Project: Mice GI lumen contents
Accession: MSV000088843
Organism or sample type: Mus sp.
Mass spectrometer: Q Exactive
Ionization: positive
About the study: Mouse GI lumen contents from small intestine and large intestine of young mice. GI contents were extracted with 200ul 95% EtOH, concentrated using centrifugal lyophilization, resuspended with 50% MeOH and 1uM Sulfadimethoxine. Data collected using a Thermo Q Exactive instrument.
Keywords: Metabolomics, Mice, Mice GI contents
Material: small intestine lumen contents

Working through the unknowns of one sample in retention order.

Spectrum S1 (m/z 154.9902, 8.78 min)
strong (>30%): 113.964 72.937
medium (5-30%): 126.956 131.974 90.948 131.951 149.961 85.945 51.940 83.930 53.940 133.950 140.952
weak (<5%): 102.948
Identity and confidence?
Likely inorganic or metal-containing ion.

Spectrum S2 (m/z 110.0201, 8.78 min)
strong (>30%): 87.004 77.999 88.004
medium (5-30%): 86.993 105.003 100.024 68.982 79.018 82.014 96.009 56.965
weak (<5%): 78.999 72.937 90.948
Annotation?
Reads as magnesium adduct ion (MgC2H4N3O+). A better scan would help confirm this.

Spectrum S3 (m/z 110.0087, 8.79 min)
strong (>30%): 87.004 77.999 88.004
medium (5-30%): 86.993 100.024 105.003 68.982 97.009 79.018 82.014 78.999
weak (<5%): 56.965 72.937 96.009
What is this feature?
Reads as magnesium adduct ion (MgC3H4NO2+).
